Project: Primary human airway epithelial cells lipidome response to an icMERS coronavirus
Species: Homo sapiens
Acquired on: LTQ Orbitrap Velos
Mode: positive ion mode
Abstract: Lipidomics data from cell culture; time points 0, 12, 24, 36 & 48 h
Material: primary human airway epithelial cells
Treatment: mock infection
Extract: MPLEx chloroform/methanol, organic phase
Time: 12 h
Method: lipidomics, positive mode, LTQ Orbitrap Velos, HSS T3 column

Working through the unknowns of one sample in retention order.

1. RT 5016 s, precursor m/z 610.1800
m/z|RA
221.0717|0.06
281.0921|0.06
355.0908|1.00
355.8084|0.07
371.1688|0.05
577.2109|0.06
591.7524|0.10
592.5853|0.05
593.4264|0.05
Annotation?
Reads as siloxane background ion. This scan alone may not settle the call. (p = 0.93)

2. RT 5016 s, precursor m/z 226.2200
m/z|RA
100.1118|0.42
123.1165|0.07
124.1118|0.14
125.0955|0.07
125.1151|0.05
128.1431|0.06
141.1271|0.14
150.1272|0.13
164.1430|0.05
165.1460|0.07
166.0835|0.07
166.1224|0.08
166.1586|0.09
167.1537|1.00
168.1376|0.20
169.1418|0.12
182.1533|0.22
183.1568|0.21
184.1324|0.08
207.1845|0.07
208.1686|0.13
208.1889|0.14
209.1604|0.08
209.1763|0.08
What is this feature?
Not annotated.

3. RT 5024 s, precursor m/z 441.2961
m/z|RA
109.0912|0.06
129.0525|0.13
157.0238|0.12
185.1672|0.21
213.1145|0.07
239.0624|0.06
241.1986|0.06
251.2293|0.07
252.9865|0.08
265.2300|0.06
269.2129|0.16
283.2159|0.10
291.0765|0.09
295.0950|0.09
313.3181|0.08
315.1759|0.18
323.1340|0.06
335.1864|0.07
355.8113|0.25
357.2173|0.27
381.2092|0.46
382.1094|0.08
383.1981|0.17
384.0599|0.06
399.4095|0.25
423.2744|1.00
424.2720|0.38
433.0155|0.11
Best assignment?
Ion formula probably C26H42NaO4+. Another ion of the same compound would help confirm this.

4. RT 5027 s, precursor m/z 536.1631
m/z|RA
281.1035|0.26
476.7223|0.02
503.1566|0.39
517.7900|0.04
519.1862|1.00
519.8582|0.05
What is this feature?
Reads as siloxane background ion. This scan alone may not settle the call. (p = 0.93)

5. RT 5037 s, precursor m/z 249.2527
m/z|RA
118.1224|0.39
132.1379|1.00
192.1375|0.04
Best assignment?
Fragments with one fitting formula: 132.1379 C7H18NO+, 118.1224 C6H16NO+.

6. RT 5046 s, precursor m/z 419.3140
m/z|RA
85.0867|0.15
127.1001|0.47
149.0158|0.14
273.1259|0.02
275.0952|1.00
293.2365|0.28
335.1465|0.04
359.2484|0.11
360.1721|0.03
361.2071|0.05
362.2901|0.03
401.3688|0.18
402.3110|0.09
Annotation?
Ion formula probably C26H43O4+. This scan alone may not settle the call. Some main peaks are unassigned, so the spectrum may be mixed.

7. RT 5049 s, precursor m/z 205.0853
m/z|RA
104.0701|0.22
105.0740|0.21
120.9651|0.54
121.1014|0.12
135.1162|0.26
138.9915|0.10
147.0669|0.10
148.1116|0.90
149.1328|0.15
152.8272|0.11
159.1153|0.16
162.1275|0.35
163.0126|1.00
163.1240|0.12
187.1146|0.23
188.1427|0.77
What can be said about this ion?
Fragments with one fitting formula: 121.1014 C9H13+.

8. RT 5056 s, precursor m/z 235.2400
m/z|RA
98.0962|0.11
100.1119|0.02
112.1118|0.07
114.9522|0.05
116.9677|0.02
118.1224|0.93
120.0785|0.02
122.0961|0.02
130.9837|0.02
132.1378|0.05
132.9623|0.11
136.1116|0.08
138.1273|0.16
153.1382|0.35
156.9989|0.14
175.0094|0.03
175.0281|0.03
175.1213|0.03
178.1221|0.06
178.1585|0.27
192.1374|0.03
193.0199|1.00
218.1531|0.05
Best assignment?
Possibly a dimer of the ion at 118.1224.

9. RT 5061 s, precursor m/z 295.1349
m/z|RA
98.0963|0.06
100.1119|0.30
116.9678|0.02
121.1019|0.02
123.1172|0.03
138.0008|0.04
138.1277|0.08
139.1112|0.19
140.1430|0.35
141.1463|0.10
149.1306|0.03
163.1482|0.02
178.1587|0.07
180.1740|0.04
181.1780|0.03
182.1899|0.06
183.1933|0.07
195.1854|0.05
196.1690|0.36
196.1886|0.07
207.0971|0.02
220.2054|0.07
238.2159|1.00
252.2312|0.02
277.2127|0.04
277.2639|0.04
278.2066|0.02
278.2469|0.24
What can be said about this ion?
Not annotated.

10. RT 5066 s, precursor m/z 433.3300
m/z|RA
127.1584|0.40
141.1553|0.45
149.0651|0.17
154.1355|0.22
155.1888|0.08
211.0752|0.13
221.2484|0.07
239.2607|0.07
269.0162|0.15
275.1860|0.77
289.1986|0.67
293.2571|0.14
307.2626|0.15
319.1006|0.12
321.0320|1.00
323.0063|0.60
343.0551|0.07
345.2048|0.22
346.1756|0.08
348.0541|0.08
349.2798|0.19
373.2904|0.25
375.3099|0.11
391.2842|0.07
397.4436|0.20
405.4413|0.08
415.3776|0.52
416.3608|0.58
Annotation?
Ion formula probably C27H45O4+. This scan alone may not settle the call. Some main peaks are unassigned, so the spectrum may be mixed.

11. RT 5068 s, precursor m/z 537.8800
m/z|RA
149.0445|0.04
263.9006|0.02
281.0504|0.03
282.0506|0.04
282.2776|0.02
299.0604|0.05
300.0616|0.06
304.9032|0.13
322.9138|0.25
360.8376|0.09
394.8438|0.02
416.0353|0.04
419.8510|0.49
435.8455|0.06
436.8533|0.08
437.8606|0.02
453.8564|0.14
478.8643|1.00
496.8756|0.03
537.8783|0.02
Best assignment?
Reads as inorganic or metal-containing ion. (p = 0.80)

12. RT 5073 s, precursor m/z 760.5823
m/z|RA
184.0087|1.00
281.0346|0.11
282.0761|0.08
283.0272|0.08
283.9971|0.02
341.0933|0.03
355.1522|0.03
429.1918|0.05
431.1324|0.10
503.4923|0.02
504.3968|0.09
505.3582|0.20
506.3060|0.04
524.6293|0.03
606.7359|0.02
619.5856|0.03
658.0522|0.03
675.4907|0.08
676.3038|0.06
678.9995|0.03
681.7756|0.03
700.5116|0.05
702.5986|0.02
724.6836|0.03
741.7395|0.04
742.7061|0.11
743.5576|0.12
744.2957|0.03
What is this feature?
Ion formula probably C42H83NO8P+.

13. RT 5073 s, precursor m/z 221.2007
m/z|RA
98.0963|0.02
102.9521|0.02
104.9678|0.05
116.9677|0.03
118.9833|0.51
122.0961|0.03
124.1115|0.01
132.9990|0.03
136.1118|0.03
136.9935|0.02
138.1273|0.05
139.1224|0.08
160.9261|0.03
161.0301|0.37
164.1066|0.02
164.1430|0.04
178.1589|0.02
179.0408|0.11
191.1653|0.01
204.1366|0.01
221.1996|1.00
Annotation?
Fragments with one fitting formula: 164.1430 C11H18N+, 139.1224 C8H15N2+, 138.1273 C9H16N+, 136.1118 C9H14N+, 122.0961 C8H12N+.

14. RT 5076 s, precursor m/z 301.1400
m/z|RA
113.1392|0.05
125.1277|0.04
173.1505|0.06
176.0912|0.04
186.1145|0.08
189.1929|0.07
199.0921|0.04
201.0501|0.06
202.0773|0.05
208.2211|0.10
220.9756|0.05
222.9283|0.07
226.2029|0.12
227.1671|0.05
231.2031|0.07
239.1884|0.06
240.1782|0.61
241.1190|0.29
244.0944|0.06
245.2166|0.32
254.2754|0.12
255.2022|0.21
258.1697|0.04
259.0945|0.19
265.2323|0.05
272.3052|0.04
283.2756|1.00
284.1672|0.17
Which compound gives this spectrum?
Precursor loses C3H6 to 259.0945, C2H4O2 to 241.1190.

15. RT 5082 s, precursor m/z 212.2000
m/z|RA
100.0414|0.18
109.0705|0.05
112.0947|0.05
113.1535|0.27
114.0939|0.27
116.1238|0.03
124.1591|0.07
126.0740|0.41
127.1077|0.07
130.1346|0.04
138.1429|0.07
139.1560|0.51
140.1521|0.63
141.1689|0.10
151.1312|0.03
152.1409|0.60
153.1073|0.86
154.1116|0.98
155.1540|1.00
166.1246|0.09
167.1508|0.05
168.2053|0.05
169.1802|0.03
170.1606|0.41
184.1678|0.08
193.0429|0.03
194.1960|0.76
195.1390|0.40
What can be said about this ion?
Ion formula probably C13H26NO+. Some main peaks are unassigned, so the spectrum may be mixed.
